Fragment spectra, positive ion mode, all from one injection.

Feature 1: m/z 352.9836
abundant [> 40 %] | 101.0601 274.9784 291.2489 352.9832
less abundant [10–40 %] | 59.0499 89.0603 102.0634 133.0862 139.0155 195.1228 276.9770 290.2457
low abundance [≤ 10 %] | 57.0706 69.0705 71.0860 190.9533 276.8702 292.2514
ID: By mass alone: 133.0862 C6H13O3+, 101.0601 C5H9O2+, 89.0603 C4H9O2+, 71.0860 C5H11+. Commonly read as 133.0862 (polyethylene glycol unit), 89.0603 (polyethylene glycol unit), though other structures fit. Retention time: 13.9 min.

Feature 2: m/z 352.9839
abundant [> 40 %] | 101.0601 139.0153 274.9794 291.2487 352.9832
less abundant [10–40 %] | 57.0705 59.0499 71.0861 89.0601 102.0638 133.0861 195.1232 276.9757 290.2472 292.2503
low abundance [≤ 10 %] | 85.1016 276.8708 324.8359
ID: By mass alone: 133.0861 C6H13O3+, 101.0601 C5H9O2+, 89.0601 C4H9O2+, 85.1016 C6H13+, 71.0861 C5H11+, 57.0705 C4H9+. Commonly read as 133.0861 (polyethylene glycol unit), 89.0601 (polyethylene glycol unit), though other structures fit. Retention time: 14.0 min.

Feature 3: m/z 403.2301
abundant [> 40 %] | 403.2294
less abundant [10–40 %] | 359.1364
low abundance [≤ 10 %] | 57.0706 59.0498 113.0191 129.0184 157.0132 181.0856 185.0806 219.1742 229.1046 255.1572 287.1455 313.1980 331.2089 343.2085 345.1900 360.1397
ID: Best ion formula, uncertain: C18H36NaO8+. Retention time: 13.8 min.

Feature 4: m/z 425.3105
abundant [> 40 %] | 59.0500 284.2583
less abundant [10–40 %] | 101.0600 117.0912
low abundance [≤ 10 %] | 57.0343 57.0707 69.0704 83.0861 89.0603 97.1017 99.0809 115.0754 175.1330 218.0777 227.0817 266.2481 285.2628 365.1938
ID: [M+H]+ of C21H44O8; probably PPG (7), CC(O)COC(C)COC(C)COC(C)COC(C)COC(C)COC(C)CO or a near isomer. Likely class: Organooxygen compounds. Retention time: 13.8 min.
Peaks:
  57.0343: C3H5O+
  59.0500: C3H7O+
  101.0600: C5H9O2+
  117.0912: C6H13O2+
Chance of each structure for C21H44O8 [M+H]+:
  PPG (7), CC(O)COC(C)COC(C)COC(C)COC(C)COC(C)COC(C)CO: 49%
  OCCCOCCCOCCCOCCCOCCCOCCCOCCCO: 3%
  other: 48%

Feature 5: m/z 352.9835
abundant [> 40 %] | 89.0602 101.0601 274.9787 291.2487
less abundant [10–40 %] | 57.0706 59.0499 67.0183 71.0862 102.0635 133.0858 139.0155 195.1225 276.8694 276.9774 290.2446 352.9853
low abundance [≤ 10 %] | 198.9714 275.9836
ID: By mass alone: 101.0601 C5H9O2+, 89.0602 C4H9O2+, 71.0862 C5H11+, 67.0183 C4H3O+. Commonly read as 89.0602 (polyethylene glycol unit), though other structures fit. Retention time: 13.6 min.

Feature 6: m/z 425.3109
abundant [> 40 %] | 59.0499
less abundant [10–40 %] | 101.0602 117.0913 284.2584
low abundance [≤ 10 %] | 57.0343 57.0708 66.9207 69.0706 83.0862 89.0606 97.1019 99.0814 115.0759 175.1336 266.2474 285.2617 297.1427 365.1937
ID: [M+H]+ of C21H44O8, probably PPG (7), CC(O)COC(C)COC(C)COC(C)COC(C)COC(C)COC(C)CO. Retention time: 13.6 min.
Peaks:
  57.0343: C3H5O+
  59.0499: C3H7O+
  101.0602: C5H9O2+
  117.0913: C6H13O2+
Chance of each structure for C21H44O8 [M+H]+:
  PPG (7), CC(O)COC(C)COC(C)COC(C)COC(C)COC(C)COC(C)CO: 71%
  other: 29%

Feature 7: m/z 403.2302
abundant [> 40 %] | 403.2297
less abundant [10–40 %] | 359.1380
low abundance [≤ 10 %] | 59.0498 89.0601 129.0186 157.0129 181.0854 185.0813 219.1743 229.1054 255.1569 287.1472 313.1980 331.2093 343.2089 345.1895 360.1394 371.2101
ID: Best ion formula, uncertain: C18H36NaO8+. Retention time: 14.0 min.
Peaks:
  59.0498: C3H7O+
  89.0601: C4H9O2+
  129.0186: C5H5O4+
  157.0129: C6H5O5+
  185.0813: C9H13O4+
  219.1743: C15H23O+
  229.1054: C9H18NaO5+
  255.1569: C12H24NaO4+
  287.1472: C12H24NaO6+
  331.2093: C15H32NaO6+ (loss of C3H4O2)
  345.1895: C15H30NaO7+ (loss of C3H6O)
  403.2297: C18H36NaO8+ (precursor)
Chance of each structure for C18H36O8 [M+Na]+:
  CC(O)COC(C)COC(C)COC(C)COC(C)COC(C)C(=O)O (in silico): 6%
  CC(O)COC(C)COC(C)COC(C)COC(C)COCCC(=O)O: 6%
  other: 88%

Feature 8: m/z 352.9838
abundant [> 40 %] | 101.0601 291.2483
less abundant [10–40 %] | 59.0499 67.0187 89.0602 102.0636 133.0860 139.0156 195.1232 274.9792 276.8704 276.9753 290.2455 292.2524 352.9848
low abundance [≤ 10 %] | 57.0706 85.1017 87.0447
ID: By mass alone: 133.0860 C6H13O3+, 101.0601 C5H9O2+, 89.0602 C4H9O2+, 87.0447 C4H7O2+, 85.1017 C6H13+. Commonly read as 133.0860 (polyethylene glycol unit), 89.0602 (polyethylene glycol unit), though other structures fit. Retention time: 13.7 min.

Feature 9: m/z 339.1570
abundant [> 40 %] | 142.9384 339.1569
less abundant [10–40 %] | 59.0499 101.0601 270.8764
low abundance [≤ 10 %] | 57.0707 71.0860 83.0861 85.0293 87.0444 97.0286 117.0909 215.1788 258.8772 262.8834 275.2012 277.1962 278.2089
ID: By mass alone: 101.0601 C5H9O2+, 97.0286 C5H5O2+. Retention time: 13.8 min.

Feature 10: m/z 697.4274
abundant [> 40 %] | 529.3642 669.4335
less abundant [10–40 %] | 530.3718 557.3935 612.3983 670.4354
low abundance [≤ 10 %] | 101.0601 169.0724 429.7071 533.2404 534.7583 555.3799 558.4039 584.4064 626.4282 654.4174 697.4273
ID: Mass differences fit CO to 669.4335. By mass alone: 101.0601 C5H9O2+. Ranked ion formulas (unconfirmed): C36H61N2O11+ (77% of fragment height). Retention time: 13.8 min.

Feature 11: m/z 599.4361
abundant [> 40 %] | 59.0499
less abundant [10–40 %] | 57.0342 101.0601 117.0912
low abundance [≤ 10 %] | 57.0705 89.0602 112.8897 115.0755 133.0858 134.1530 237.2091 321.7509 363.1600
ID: Tentatively CC(O)COC(C)COC(C)COC(C)COC(C)COCC(C)OCC(C)OCC(C)OCC(C)OCC(C)O or a related isomer (C30H62O11, [M+H]+). Likely class: Organooxygen compounds. Retention time: 13.9 min.
Peaks:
  57.0342: C3H5O+
  59.0499: C3H7O+
  89.0602: C4H9O2+
  101.0601: C5H9O2+
  115.0755: C6H11O2+
  117.0912: C6H13O2+
Chance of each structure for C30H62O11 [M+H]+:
  PPG (10), CC(O)COC(C)COC(C)COC(C)COC(C)COC(C)COC(C)COC(C)COC(C)COC(C)CO: 30%
  CC(O)COC(C)COC(C)COC(C)COC(C)COCC(C)OCC(C)OCC(C)OCC(C)OCC(C)O: 13%
  other: 57%

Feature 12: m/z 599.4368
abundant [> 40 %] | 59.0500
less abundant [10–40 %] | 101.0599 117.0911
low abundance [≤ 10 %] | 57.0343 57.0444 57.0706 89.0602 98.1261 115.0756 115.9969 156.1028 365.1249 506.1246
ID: Tentatively CC(O)COC(C)COC(C)COC(C)COC(C)COCC(C)OCC(C)OCC(C)OCC(C)OCC(C)O or a related isomer (C30H62O11, [M+H]+). Likely class: Organooxygen compounds. Retention time: 13.7 min.
Peaks:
  57.0343: C3H5O+
  59.0500: C3H7O+
  101.0599: C5H9O2+
  117.0911: C6H13O2+
Chance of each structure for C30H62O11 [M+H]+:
  PPG (10), CC(O)COC(C)COC(C)COC(C)COC(C)COC(C)COC(C)COC(C)COC(C)COC(C)CO: 30%
  CC(O)COC(C)COC(C)COC(C)COC(C)COCC(C)OCC(C)OCC(C)OCC(C)OCC(C)O: 13%
  other: 57%

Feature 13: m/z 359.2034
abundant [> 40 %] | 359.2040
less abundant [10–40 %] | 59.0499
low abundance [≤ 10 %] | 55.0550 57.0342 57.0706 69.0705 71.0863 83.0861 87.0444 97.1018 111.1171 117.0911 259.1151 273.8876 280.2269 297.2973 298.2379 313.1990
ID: Best ion formula, uncertain: C16H32NaO7+. This spectrum alone may not be enough to confirm it. Retention time: 13.8 min.
Peaks:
  55.0550: C4H7+
  57.0342: C3H5O+
  57.0706: C4H9+
  59.0499: C3H7O+
  69.0705: C5H9+
  71.0863: C5H11+
  83.0861: C6H11+
  87.0444: C4H7O2+
  97.1018: C7H13+
  111.1171: C8H15+
  117.0911: C6H13O2+
  259.1151: C10H20NaO6+
  313.1990: C15H30NaO5+ (loss of CH2O2)
  359.2040: C16H32NaO7+ (precursor)

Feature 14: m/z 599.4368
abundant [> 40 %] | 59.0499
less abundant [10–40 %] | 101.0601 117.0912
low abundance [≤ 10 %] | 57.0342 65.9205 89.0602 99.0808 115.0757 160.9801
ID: Tentatively CC(O)COC(C)COC(C)COC(C)COC(C)COCC(C)OCC(C)OCC(C)OCC(C)OCC(C)O or a related isomer (C30H62O11, [M+H]+). Retention time: 13.6 min.
Peaks:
  57.0342: C3H5O+
  59.0499: C3H7O+
  89.0602: C4H9O2+
  101.0601: C5H9O2+
  117.0912: C6H13O2+
Chance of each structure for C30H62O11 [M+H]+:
  PPG (10), CC(O)COC(C)COC(C)COC(C)COC(C)COC(C)COC(C)COC(C)COC(C)COC(C)CO: 30%
  CC(O)COC(C)COC(C)COC(C)COC(C)COCC(C)OCC(C)OCC(C)OCC(C)OCC(C)O: 13%
  other: 57%

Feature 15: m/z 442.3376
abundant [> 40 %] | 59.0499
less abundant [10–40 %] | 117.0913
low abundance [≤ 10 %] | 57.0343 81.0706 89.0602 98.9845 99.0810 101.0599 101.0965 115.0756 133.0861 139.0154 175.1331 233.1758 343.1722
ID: [M+NH4]+ of C21H44O8, probably PPG (7), CC(O)COC(C)COC(C)COC(C)COC(C)COC(C)COC(C)CO. Likely class: Organooxygen compounds. Retention time: 13.6 min.
Peaks:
  57.0343: C3H5O+
  59.0499: C3H7O+
  115.0756: C6H11O2+
  117.0913: C6H13O2+
  175.1331: C9H19O3+
Chance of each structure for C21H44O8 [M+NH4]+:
  PPG (7), CC(O)COC(C)COC(C)COC(C)COC(C)COC(C)COC(C)CO: 85%
  CC(O)COCC(C)OCC(C)OCC(C)OCC(C)OCC(C)OCC(C)O: 3%
  other: 12%

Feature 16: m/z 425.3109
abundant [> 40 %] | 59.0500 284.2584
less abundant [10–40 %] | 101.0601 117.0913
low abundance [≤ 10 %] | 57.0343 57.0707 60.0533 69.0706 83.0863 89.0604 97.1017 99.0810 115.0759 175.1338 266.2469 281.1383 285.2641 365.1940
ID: [M+H]+ of C21H44O8; probably PPG (7), CC(O)COC(C)COC(C)COC(C)COC(C)COC(C)COC(C)CO or a near isomer. Likely class: Organooxygen compounds. Retention time: 13.7 min.
Peaks:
  57.0343: C3H5O+
  59.0500: C3H7O+
  101.0601: C5H9O2+
  117.0913: C6H13O2+
Chance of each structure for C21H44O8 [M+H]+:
  PPG (7), CC(O)COC(C)COC(C)COC(C)COC(C)COC(C)COC(C)CO: 49%
  OCCCOCCCOCCCOCCCOCCCOCCCOCCCO: 3%
  other: 48%

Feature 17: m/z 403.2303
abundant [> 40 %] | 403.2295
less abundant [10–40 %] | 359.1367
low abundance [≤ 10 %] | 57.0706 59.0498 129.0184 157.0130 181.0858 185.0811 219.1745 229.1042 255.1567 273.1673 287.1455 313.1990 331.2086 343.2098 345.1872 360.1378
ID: Best ion formula, uncertain: C18H36NaO8+. Retention time: 13.7 min.

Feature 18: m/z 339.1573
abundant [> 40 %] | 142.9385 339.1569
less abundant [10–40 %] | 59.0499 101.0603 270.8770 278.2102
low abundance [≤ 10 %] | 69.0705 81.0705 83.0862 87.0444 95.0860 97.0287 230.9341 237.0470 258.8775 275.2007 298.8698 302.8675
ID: By mass alone: 101.0603 C5H9O2+, 97.0287 C5H5O2+, 87.0444 C4H7O2+. Retention time: 13.7 min.

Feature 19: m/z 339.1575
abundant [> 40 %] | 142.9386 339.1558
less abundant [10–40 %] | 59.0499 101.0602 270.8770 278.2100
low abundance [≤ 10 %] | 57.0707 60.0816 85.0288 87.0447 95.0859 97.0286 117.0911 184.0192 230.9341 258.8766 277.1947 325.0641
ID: By mass alone: 101.0602 C5H9O2+, 85.0288 C4H5O2+. Retention time: 14.0 min.

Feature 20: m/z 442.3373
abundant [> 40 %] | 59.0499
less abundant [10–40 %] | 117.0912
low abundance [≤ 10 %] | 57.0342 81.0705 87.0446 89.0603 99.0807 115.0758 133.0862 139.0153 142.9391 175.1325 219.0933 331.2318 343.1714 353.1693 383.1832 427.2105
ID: [M+NH4]+ of C21H44O8, probably PPG (7), CC(O)COC(C)COC(C)COC(C)COC(C)COC(C)COC(C)CO. Likely class: Organooxygen compounds. Retention time: 13.8 min.
Peaks:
  57.0342: C3H5O+
  59.0499: C3H7O+
  115.0758: C6H11O2+
  117.0912: C6H13O2+
  175.1325: C9H19O3+
Chance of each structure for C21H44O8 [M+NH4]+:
  PPG (7), CC(O)COC(C)COC(C)COC(C)COC(C)COC(C)COC(C)CO: 84%
  CC(O)COCC(C)OCC(C)OCC(C)OCC(C)OCC(C)OCC(C)O: 3%
  other: 13%

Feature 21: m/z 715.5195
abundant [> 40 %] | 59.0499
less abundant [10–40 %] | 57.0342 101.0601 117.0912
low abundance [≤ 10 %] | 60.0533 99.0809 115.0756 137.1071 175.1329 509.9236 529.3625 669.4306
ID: [M+H]+ of C36H74O13, probably PPG (12), CC(O)COC(C)COC(C)COC(C)COC(C)COC(C)COC(C)COC(C)COC(C)COC(C)COC(C)COC(C)CO. Likely class: Organooxygen compounds. Retention time: 13.8 min.
Peaks:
  57.0342: C3H5O+
  59.0499: C3H7O+
  101.0601: C5H9O2+
  115.0756: C6H11O2+
  117.0912: C6H13O2+
Chance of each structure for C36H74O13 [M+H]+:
  PPG (12), CC(O)COC(C)COC(C)COC(C)COC(C)COC(C)COC(C)COC(C)COC(C)COC(C)COC(C)COC(C)CO: 90%
  other: 10%

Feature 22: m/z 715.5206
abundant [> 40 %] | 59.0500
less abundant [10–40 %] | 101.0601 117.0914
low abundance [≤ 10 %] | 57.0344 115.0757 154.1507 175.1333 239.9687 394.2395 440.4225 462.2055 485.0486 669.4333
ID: [M+H]+ of C36H74O13, probably PPG (12), CC(O)COC(C)COC(C)COC(C)COC(C)COC(C)COC(C)COC(C)COC(C)COC(C)COC(C)COC(C)CO. Likely class: Organooxygen compounds. Retention time: 13.7 min.
Peaks:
  57.0344: C3H5O+
  59.0500: C3H7O+
  101.0601: C5H9O2+
  115.0757: C6H11O2+
  117.0914: C6H13O2+
Chance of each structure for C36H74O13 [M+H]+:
  PPG (12), CC(O)COC(C)COC(C)COC(C)COC(C)COC(C)COC(C)COC(C)COC(C)COC(C)COC(C)COC(C)CO: 90%
  other: 10%

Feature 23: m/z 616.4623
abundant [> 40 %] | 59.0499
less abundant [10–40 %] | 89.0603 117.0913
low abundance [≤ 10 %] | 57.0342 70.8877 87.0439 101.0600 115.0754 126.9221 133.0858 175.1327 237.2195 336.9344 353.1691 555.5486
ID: Tentatively PPG (10), CC(O)COC(C)COC(C)COC(C)COC(C)COC(C)COC(C)COC(C)COC(C)COC(C)CO (C30H62O11, [M+NH4]+). Retention time: 13.9 min.
Peaks:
  57.0342: C3H5O+
  59.0499: C3H7O+
  89.0603: C4H9O2+
  117.0913: C6H13O2+
  133.0858: C6H13O3+
Chance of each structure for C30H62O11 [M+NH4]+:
  PPG (10), CC(O)COC(C)COC(C)COC(C)COC(C)COC(C)COC(C)COC(C)COC(C)COC(C)CO: 57%
  CC(O)COC(C)COC(C)COC(C)COC(C)COCC(C)OCC(C)OCC(C)OCC(C)OCC(C)O: 6%
  other: 37%

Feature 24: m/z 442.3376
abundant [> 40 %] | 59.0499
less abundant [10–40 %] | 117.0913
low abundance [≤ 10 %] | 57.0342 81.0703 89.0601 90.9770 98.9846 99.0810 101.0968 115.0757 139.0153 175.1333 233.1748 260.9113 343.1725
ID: [M+NH4]+ of C21H44O8, probably PPG (7), CC(O)COC(C)COC(C)COC(C)COC(C)COC(C)COC(C)CO. Likely class: Organooxygen compounds. Retention time: 13.7 min.
Peaks:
  57.0342: C3H5O+
  59.0499: C3H7O+
  117.0913: C6H13O2+
  175.1333: C9H19O3+
Chance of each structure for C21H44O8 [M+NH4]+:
  PPG (7), CC(O)COC(C)COC(C)COC(C)COC(C)COC(C)COC(C)CO: 85%
  CC(O)COCC(C)OCC(C)OCC(C)OCC(C)OCC(C)OCC(C)O: 3%
  other: 12%

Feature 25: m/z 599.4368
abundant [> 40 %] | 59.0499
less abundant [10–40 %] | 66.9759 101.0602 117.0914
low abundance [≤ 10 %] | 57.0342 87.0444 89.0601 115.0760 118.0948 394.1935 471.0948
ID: Tentatively CC(O)COC(C)COC(C)COC(C)COC(C)COCC(C)OCC(C)OCC(C)OCC(C)OCC(C)O or a related isomer (C30H62O11, [M+H]+). Likely class: Organooxygen compounds. Retention time: 13.8 min.
Peaks:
  57.0342: C3H5O+
  59.0499: C3H7O+
  101.0602: C5H9O2+
  117.0914: C6H13O2+
Chance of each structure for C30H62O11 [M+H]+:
  PPG (10), CC(O)COC(C)COC(C)COC(C)COC(C)COC(C)COC(C)COC(C)COC(C)COC(C)CO: 30%
  CC(O)COC(C)COC(C)COC(C)COC(C)COCC(C)OCC(C)OCC(C)OCC(C)OCC(C)O: 13%
  other: 57%

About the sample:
Source: Bathymodiolus brooksi
Acquired on: Q Exactive
Preparation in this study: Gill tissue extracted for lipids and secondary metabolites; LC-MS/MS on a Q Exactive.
Material: gill tissue
Data set: Bathymodiolus comp
